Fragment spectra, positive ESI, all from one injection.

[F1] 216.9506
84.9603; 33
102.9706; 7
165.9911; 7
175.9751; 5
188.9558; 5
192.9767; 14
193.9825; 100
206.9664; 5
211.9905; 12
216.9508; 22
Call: Reads as inorganic or metal-containing ion. Estimated probability 0.80. Observed at 0.5 min.

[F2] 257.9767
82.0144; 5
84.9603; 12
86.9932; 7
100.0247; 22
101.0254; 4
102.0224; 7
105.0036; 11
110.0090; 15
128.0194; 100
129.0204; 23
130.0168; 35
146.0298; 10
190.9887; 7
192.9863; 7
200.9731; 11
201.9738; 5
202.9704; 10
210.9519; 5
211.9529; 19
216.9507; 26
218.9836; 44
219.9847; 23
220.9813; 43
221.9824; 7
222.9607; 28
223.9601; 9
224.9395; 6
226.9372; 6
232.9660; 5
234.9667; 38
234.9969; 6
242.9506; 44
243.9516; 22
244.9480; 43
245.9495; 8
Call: Reads as inorganic or metal-containing ion. Estimated probability 0.80. Observed at 0.5 min.

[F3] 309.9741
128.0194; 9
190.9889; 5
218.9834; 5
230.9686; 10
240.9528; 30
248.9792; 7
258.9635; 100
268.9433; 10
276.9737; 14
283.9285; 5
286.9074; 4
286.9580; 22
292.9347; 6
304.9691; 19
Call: Reads as inorganic or metal-containing ion. Estimated probability 0.80. Observed at 0.5 min.

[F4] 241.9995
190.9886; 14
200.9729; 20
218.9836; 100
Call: Reads as inorganic or metal-containing ion. Estimated probability 0.80. Observed at 0.6 min.

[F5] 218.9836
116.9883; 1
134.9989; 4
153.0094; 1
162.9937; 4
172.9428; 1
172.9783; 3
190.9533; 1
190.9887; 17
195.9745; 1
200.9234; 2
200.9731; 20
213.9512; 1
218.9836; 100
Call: Reads as inorganic or metal-containing ion. Estimated probability 0.80. Observed at 0.6 min.

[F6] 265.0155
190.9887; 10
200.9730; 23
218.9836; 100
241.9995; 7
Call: Reads as metal adduct ion. Estimated probability 0.66. Observed at 0.6 min.

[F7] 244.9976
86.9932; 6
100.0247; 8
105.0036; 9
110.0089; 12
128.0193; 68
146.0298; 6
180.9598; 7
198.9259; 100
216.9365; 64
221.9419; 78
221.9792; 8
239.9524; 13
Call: Reads as inorganic or metal-containing ion. Estimated probability 0.80. Observed at 0.6 min.

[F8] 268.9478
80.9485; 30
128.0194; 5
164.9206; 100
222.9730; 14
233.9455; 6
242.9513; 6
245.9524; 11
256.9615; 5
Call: Reads as inorganic or metal-containing ion. Estimated probability 0.80. Observed at 0.6 min.

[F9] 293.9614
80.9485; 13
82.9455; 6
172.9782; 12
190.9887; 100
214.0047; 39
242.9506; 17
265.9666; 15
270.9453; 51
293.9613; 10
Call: Reads as inorganic or metal-containing ion. Estimated probability 0.80. Observed at 0.6 min.

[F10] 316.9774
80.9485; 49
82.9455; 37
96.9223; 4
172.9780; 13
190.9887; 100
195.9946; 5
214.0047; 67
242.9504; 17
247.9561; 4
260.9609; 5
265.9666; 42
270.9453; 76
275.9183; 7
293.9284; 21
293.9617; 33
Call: Reads as inorganic or metal-containing ion. Estimated probability 0.80. Observed at 0.6 min.

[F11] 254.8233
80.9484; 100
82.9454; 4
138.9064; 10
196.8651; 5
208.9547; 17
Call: Reads as inorganic or metal-containing ion. Estimated probability 0.80. Observed at 0.6 min.

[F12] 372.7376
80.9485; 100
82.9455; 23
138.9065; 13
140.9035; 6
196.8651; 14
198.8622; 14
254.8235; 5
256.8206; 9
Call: Reads as inorganic or metal-containing ion. Estimated probability 0.80. Observed at 0.6 min.

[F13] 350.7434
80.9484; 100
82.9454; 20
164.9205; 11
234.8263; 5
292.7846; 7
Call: Reads as inorganic or metal-containing ion. Estimated probability 0.80. Observed at 0.6 min.

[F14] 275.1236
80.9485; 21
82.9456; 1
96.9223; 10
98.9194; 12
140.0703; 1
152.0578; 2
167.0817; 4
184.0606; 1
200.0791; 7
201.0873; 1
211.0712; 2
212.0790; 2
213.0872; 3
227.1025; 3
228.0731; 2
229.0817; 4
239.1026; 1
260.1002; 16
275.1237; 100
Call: C11H19N2O6+; most likely C11H18N2O6 as [M+H]+. No structure assigned. Observed at 0.7 min.

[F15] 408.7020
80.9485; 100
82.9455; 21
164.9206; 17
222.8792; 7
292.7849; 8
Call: Reads as inorganic or metal-containing ion. Estimated probability 0.80. Observed at 0.7 min.

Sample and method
Source given for the study: environmental samples
Mass spectrometer: Q Exactive
Run details: method: IODA acquisition, positive mode; material: seawater dissolved organic matter
Dataset: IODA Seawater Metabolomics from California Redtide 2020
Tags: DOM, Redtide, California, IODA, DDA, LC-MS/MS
